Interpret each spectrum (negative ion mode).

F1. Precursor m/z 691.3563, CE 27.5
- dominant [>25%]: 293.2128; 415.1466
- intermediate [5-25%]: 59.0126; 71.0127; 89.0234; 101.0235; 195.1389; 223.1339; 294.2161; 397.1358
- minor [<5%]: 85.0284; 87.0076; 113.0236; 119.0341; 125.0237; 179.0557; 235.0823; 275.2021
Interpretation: Tentative composition C33H55O15-.
Peaks:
195.1389: C12H19O2-
223.1339: C13H19O3-
275.2021: C18H27O2-
293.2128: C18H29O3-
397.1358: C15H25O12-
415.1466: C15H27O13-

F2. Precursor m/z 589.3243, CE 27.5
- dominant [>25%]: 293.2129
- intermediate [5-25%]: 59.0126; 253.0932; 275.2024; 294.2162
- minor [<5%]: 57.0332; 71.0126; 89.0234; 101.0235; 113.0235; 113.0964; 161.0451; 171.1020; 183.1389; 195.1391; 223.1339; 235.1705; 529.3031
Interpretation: Tentatively the lipid MGMG 19:3;O (C28H48O10, [M+HCOO]-).
Peaks:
253.0932: C9H17O8-
275.2024: C18H27O2-
293.2129: C18H29O3-

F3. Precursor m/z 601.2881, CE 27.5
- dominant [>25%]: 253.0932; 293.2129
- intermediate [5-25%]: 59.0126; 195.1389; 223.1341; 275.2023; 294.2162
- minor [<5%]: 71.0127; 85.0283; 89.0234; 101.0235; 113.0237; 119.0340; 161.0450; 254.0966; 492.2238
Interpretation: Candidate ion formulas, none certain: C30H41N4O9- (score 0.11, explains 97%). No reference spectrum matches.

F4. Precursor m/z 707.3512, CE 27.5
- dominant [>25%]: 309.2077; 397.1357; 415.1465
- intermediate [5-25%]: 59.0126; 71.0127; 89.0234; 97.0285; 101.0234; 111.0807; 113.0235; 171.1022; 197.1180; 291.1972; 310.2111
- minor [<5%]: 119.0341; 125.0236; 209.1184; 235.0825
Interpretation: Tentative composition C33H55O16-.
Peaks:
171.1022: C9H15O3-
197.1180: C11H17O3-
209.1184: C12H17O3-
235.0825: C9H15O7-
291.1972: C18H27O3-
309.2077: C18H29O4-
397.1357: C15H25O12-
415.1465: C15H27O13-

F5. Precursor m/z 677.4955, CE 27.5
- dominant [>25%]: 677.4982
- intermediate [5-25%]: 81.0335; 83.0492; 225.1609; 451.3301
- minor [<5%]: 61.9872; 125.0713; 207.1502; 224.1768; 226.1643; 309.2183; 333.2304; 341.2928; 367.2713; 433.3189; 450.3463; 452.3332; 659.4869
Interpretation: Tentative composition C36H65N6O6-.
Peaks:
81.0335: C3H3N3-•
207.1502: C12H19N2O-
224.1768: C12H22N3O-
225.1609: C12H21N2O2-
309.2183: C17H29N2O3-
333.2304: C18H29N4O2-
341.2928: C18H37N4O2-
367.2713: C19H35N4O3-
433.3189: C24H41N4O3-
450.3463: C24H44N5O3-
451.3301: C24H43N4O4-
659.4869: C36H63N6O5- loss of H2O
677.4982: C36H65N6O6- precursor

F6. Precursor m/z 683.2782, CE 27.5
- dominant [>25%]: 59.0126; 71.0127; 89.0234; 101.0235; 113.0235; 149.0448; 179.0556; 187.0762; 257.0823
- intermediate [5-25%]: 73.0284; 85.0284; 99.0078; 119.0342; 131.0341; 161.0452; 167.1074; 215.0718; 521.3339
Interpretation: Candidate ion formulas, none certain: C30H43N4O14- (score 0.11, explains 93%). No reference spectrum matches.

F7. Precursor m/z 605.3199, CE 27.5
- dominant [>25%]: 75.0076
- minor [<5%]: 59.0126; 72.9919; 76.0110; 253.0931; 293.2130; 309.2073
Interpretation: Candidate ion formulas, none certain: C30H45N4O9- (score 0.11, explains 86%). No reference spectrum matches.

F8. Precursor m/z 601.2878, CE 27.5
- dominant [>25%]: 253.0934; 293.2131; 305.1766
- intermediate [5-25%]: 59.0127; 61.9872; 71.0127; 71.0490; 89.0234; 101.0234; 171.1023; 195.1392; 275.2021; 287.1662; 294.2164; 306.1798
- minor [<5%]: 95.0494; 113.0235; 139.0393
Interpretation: Candidate ion formulas, none certain: C30H41N4O9- (score 0.12, explains 97%). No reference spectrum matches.

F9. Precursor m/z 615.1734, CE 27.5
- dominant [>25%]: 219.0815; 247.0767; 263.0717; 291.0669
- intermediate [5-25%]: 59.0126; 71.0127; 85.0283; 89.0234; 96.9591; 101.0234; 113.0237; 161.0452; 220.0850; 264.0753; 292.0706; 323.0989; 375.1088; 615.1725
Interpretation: Mass differences fit C12H20O10 to 291.0669. Candidate ion formulas, none certain: C31H27N4O10- (score 0.14, explains 89%). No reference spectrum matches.

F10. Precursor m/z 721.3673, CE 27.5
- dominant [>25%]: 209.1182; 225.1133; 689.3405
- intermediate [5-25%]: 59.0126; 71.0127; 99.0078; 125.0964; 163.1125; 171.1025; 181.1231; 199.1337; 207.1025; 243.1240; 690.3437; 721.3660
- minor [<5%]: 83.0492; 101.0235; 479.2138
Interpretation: Ion C34H57O16-, likely [M-H]- of C34H58O16; structure open.
Peaks:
163.1125: C11H15O-
171.1025: C9H15O3-
181.1231: C11H17O2-
199.1337: C11H19O3-
207.1025: C12H15O3-
209.1182: C12H17O3-
225.1133: C12H17O4-
243.1240: C12H19O5-
479.2138: C21H35O12-
689.3405: C33H53O15- loss of CH4O
721.3660: C34H57O16- precursor

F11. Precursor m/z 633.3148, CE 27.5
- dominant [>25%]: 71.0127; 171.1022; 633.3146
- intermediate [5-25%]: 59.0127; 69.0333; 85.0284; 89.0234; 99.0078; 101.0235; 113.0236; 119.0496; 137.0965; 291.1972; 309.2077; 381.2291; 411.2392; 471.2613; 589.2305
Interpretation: Ion C30H49O14-, likely [M-H]- of C30H50O14; structure open.
Peaks:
119.0496: C8H7O-
171.1022: C9H15O3-
291.1972: C18H27O3-
309.2077: C18H29O4-
381.2291: C21H33O6-
411.2392: C22H35O7-
471.2613: C24H39O9-
633.3146: C30H49O14- precursor

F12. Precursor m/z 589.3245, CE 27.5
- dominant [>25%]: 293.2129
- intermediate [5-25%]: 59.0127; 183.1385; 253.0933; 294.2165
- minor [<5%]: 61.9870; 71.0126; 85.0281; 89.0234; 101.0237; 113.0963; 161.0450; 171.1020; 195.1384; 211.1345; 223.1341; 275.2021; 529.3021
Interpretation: Candidate ion formulas, none certain: C30H45N4O8- (score 0.13, explains 90%). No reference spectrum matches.

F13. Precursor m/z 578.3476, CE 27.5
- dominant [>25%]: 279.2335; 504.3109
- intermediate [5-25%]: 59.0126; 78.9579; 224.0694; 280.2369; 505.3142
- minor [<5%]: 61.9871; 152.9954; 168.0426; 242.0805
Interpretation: Tentatively the lipid LPC 18:2 (C26H50NO7P, [M+CH3COO]-).
Peaks:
224.0694: C7H15NO5P-
279.2335: C18H31O2-
504.3109: C25H47NO7P- loss of C3H6O2

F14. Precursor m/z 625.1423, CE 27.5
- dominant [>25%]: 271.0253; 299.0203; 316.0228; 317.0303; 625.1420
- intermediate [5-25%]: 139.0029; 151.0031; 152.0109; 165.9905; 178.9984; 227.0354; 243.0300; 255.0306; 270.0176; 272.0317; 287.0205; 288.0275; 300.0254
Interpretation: Likely myricetin-3-rutinoside, CC1OC(OCC2OC(Oc3c(-c4cc(O)c(O)c(O)c4)oc4cc(O)cc(O)c4c3=O)C(O)C(O)C2O)C(O)C(O)C1O or a close isomer (C27H30O17, [M-H]-).
Peaks:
227.0354: C13H7O4-
243.0300: C13H7O5-
288.0275: C14H8O7-•
316.0228: C15H8O8-•
317.0303: C15H9O8-
625.1420: C27H29O17- precursor

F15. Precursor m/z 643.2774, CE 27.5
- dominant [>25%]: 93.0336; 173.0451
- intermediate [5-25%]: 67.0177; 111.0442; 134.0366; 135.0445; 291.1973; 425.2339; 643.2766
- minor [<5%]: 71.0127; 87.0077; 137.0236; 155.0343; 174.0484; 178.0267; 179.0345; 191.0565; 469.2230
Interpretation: Candidate ion formulas, none certain: C35H39N4O8- (score 0.12, explains 100%). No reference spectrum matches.

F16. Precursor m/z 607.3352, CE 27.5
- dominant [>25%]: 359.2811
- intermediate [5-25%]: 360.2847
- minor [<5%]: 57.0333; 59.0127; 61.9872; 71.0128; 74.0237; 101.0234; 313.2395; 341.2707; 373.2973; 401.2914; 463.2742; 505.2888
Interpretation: Ion C29H51O13-, likely [M-H]- of C29H52O13; structure open.
Peaks:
313.2395: C18H33O4-
341.2707: C20H37O4-
359.2811: C20H39O5-

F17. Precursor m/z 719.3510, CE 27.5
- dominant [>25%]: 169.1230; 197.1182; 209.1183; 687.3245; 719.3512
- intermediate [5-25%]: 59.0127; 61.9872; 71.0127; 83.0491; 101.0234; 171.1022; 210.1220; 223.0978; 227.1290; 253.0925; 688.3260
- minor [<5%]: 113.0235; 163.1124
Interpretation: Tentative composition C34H55O16-.
Peaks:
163.1124: C11H15O-
169.1230: C10H17O2-
171.1022: C9H15O3-
197.1182: C11H17O3-
209.1183: C12H17O3-
223.0978: C12H15O4-
227.1290: C12H19O4-
687.3245: C33H51O15- loss of CH4O
719.3512: C34H55O16- precursor

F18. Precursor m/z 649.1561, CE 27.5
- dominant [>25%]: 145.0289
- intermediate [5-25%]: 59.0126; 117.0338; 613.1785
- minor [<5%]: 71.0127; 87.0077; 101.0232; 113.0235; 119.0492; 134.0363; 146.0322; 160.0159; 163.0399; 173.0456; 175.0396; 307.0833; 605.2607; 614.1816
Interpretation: Tentatively CC(=O)OCC1OC(OC2(COC(C)=O)OC(CO)C(O)C2OC(=O)C=Cc2ccc(O)cc2)C(O)C(O)C1OC(C)=O or a related isomer (C27H34O16, [M+Cl]-).
Peaks:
145.0289: C9H5O2-
613.1785: C27H33O16- loss of HCl

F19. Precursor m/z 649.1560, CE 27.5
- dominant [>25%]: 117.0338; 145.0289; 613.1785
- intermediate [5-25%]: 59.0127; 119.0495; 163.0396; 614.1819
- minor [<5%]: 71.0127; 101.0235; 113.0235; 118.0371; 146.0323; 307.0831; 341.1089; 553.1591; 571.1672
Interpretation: Tentatively CC(=O)OCC1OC(OC2(COC(C)=O)OC(CO)C(O)C2OC(=O)C=Cc2ccc(O)cc2)C(O)C(O)C1OC(C)=O or a related isomer (C27H34O16, [M+Cl]-).
Peaks:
145.0289: C9H5O2-
163.0396: C9H7O3-
613.1785: C27H33O16- loss of HCl

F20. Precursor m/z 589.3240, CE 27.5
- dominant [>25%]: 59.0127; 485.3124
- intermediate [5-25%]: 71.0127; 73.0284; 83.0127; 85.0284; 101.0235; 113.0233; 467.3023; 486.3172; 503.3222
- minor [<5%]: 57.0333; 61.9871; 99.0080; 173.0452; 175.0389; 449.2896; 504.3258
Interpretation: Candidate ion formulas, none certain: C30H45N4O8- (score 0.13, explains 89%). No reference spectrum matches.

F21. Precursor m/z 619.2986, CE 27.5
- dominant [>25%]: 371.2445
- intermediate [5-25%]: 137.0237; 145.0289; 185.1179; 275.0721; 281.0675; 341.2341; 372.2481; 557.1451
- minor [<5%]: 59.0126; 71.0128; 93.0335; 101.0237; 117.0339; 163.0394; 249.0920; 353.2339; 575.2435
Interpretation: Candidate ion formulas, none certain: C30H43N4O10- (score 0.09, explains 92%). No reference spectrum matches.

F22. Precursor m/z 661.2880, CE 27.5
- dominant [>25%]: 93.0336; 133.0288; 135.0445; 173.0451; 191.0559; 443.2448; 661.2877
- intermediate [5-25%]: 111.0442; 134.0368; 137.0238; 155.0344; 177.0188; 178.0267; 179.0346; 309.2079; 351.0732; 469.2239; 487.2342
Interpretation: Ion C34H45O13-, likely [M-H]- of C34H46O13; structure open.
Peaks:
134.0368: C8H6O2-•
135.0445: C8H7O2-
137.0238: C7H5O3-
155.0344: C7H7O4-
173.0451: C7H9O5-
177.0188: C9H5O4-
178.0267: C9H6O4-•
179.0346: C9H7O4-
191.0559: C7H11O6-
309.2079: C18H29O4-
351.0732: C16H15O9-
443.2448: C26H35O6-
469.2239: C27H33O7-
487.2342: C27H35O8-
661.2877: C34H45O13- precursor

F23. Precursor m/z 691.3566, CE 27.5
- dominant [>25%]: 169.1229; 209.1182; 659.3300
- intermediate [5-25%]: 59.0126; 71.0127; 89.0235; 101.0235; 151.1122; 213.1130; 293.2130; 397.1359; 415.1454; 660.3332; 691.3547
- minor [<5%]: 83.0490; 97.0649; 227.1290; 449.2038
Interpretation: Tentatively the lipid MGDG 24:3;O5 (C33H56O15, [M-H]-).
Peaks:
169.1229: C10H17O2-
209.1182: C12H17O3-
213.1130: C11H17O4-
227.1290: C12H19O4-
293.2130: C18H29O3-
397.1359: C15H25O12-
415.1454: C15H27O13-
449.2038: C20H33O11-
659.3300: C32H51O14- loss of CH4O
691.3547: C33H55O15- precursor

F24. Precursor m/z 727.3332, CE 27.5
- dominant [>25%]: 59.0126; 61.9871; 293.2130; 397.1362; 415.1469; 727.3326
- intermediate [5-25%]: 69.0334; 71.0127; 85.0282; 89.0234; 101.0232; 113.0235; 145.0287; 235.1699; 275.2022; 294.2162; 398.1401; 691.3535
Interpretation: Tentative composition C33H56ClO15-.
Peaks:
275.2022: C18H27O2-
293.2130: C18H29O3-
415.1469: C15H27O13-
727.3326: C33H56ClO15- precursor

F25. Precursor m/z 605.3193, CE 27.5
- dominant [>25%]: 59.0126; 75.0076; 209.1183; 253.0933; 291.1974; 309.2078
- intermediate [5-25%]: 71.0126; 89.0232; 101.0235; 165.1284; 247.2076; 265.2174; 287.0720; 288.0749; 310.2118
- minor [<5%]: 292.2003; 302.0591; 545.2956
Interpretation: Composition C29H49O13-; not identified further.
Peaks:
165.1284: C11H17O-
209.1183: C12H17O3-
247.2076: C17H27O-
253.0933: C9H17O8-
265.2174: C17H29O2-
287.0720: C19H11O3-
291.1974: C18H27O3-
309.2078: C18H29O4-

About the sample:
Source given for the study: Musa balbisiana
Mass spectrometer: Q Exactive
Project: Reference metabolome of Musa balbisiana, several tissues, redundant spectra removed
